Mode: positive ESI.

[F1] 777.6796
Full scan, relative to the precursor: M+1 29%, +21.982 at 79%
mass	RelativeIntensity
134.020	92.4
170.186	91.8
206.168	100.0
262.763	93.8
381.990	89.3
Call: Best ion formula, uncertain: C48H90NO6+. What was isolated is the M+1 isotope of that ion. RT = 19.2 min Collision energy 30.

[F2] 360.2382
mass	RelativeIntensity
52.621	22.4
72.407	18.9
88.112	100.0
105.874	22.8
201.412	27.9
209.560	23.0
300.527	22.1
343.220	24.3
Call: Best ion formula, uncertain: C18H34NO6+. A better scan would help confirm this. Much of the strong signal is not assigned to this ion. The spectrum may be mixed. RT = 19.2 min Collision energy 30.

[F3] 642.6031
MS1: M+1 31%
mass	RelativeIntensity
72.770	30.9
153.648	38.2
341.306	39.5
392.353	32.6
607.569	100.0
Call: Best ion formula, uncertain: C39H80NO5+. RT = 19.2 min Collision energy 30.

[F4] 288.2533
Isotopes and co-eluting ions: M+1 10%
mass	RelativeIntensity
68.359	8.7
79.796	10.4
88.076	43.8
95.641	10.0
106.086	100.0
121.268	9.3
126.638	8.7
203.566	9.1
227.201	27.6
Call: [M+H]+ of C16H33NO3: Lauryl diethanolamide, CCCCCCCCCCCC(=O)N(CCO)CCO, or an isomer much like it. RT = 19.2 min Collision energy 30.
Annotated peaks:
88.076 = C4H10NO+
106.086 = C4H12NO2+
227.201 = C14H27O2+
Candidates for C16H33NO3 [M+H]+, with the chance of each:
Lauryl diethanolamide, CCCCCCCCCCCC(=O)N(CCO)CCO (16%)
other (84%)

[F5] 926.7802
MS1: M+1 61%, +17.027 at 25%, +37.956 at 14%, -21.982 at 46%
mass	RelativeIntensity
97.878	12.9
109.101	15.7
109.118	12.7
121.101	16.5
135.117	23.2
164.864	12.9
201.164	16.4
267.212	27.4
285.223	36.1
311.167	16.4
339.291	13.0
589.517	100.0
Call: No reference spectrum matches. No formula scored well. Low-mass fragments fit 121.101 C9H13+, 109.101 C8H13+. RT = 19.2 min Collision energy 30.

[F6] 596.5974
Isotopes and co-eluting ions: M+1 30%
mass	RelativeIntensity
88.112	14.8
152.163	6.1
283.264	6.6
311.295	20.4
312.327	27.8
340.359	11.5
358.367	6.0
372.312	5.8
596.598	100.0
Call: Best ion formula, uncertain: C38H78NO3+. RT = 19.2 min Collision energy 30.

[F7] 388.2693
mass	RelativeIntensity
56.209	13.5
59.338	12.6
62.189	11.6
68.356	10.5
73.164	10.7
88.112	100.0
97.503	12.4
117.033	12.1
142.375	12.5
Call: Best ion formula, uncertain: C20H38NO6+. A better scan would help confirm this. The spectrum may be mixed. RT = 19.2 min Collision energy 30.
Annotated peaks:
88.112 = C5H14N+
117.033 = C8H5O+
Candidates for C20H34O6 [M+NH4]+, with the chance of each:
TXB2, CCCCCC(O)C=CC1OC(O)CC(O)C1CC=CCCCC(=O)O (10%)
other (90%)

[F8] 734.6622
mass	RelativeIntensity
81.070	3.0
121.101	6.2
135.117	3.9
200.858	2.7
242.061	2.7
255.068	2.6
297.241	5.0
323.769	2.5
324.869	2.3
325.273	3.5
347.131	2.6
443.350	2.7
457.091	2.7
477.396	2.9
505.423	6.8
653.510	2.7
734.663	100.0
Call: Probably Cer 44:0;O4, C44H89NO5, as [M+Na]+. Another ion of the same compound would help confirm this. The spectrum may be mixed. RT = 19.2 min Collision energy 30.
Annotated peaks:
81.070 = C6H9+
121.101 = C9H13+
135.117 = C10H15+
297.241 = C18H33O3+
325.273 = C20H37O3+
505.423 = C30H58NaO4+
734.663 = C44H89NNaO5+ (precursor)

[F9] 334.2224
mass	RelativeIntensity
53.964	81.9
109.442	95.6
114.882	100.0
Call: Best ion formula, uncertain: C16H32NO6+. A better scan would help confirm this. Much of the strong signal is not assigned to this ion. The spectrum may be mixed. RT = 19.2 min Collision energy 30.

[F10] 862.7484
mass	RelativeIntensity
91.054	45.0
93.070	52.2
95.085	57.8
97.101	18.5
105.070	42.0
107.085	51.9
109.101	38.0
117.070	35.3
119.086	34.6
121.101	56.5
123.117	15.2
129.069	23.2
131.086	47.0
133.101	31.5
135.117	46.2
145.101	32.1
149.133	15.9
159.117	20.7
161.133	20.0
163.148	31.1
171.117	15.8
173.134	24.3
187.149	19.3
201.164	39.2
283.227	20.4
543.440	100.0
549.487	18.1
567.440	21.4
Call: Ion formula C53H100NO7+; adduct and structure open. The spectrum may be mixed. RT = 19.2 min Collision energy 30.
Annotated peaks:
91.054 = C7H7+
93.070 = C7H9+
95.085 = C7H11+
97.101 = C7H13+
105.070 = C8H9+
107.085 = C8H11+
109.101 = C8H13+
117.070 = C9H9+
119.086 = C9H11+
121.101 = C9H13+
123.117 = C9H15+
129.069 = C10H9+
131.086 = C10H11+
133.101 = C10H13+
135.117 = C10H15+
145.101 = C11H13+
149.133 = C11H17+
159.117 = C12H15+
161.133 = C12H17+
163.148 = C12H19+
171.117 = C13H15+
201.164 = C15H21+
283.227 = C17H31O3+
549.487 = C35H65O4+

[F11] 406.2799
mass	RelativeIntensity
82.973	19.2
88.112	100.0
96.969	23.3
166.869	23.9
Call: Best ion formula, uncertain: C20H40NO7+. A better scan would help confirm this. The spectrum may be mixed. RT = 19.2 min Collision energy 30.
Annotated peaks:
88.112 = C5H14N+

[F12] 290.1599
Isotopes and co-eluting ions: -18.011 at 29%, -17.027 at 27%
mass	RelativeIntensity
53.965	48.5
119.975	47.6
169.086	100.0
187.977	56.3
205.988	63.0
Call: Ion formula C13H24NO6+; adduct and structure open. A better scan would help confirm this. Much of the strong signal is not assigned to this ion. RT = 19.2 min Collision energy 30.

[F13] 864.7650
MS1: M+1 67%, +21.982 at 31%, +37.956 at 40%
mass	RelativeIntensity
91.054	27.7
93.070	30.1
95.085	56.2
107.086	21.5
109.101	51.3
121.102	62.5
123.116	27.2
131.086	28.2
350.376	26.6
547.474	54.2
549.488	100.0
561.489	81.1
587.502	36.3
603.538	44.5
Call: Best ion formula, uncertain: C53H102NO7+. RT = 19.2 min Collision energy 30.
Annotated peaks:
91.054 = C7H7+
93.070 = C7H9+
95.085 = C7H11+
107.086 = C8H11+
109.101 = C8H13+
121.102 = C9H13+
123.116 = C9H15+
131.086 = C10H11+
549.488 = C35H65O4+

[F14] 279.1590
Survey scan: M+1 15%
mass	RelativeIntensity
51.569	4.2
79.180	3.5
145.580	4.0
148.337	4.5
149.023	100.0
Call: Ion formula C16H23O4+; adduct and structure open. A better scan would help confirm this. RT = 19.2 min Collision energy 30.
Annotated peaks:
149.023 = C8H5O3+
Candidates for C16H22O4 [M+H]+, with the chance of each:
Dibutyl phthalate, CCCCOC(=O)c1ccccc1C(=O)OCCCC (23%)
Diisobutyl phthalate, CC(C)COC(=O)c1ccccc1C(=O)OCC(C)C (6%)
Octyl hydrogen phthalate, CCCCCCCCOC(=O)c1ccccc1C(=O)O (5%)
other (66%)

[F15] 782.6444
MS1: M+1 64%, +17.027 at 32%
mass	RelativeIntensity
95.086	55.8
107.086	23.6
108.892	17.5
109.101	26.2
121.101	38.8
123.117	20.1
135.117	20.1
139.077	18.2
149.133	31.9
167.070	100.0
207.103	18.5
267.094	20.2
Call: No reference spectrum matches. No formula scored well. Low-mass fragments fit 167.070 C9H11O3+, 149.133 C11H17+, 123.117 C9H15+, 121.101 C9H13+, 109.101 C8H13+, 107.086 C8H11+, 95.086 C7H11+. RT = 19.2 min Collision energy 30.

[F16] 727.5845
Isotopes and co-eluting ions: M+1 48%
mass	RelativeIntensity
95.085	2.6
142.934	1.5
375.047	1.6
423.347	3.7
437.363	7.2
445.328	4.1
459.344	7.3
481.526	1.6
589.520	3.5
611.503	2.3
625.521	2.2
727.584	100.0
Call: Ion formula C44H80NaO6+; adduct and structure open. Another ion of the same compound would help confirm this. RT = 19.2 min Collision energy 30.

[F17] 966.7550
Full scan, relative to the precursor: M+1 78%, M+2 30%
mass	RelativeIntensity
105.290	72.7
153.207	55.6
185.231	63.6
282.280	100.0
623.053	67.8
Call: Ion formula C63H100NO6+; adduct and structure open. A better scan would help confirm this. Much of the strong signal is not assigned to this ion. RT = 19.2 min Collision energy 30.

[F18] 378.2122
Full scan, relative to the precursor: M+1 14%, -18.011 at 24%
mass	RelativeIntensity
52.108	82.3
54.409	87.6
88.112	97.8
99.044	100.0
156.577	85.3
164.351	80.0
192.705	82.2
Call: Best ion formula, uncertain: C17H32NO8+. A better scan would help confirm this. Much of the strong signal is not assigned to this ion. RT = 19.2 min Collision energy 30.

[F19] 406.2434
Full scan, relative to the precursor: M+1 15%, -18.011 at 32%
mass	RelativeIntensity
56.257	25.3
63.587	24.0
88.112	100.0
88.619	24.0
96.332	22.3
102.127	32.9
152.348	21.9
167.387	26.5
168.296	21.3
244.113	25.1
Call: Best ion formula, uncertain: C19H36NO8+. A better scan would help confirm this. Much of the strong signal is not assigned to this ion. RT = 19.2 min Collision energy 30.

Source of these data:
Organism or sample type: Caenorhabditis elegans
Instrument: Thermo Orbitrap ID-X Tribrid
Material: whole worms (day 1 adults)
Genotype: wild type
Medium: NGM plates with OP50, 51 mM NaCl
Method: positive mode lipidomics, C18
Time: day 1 adult
Sample metadata: sample source: C.Elegans tissue
Data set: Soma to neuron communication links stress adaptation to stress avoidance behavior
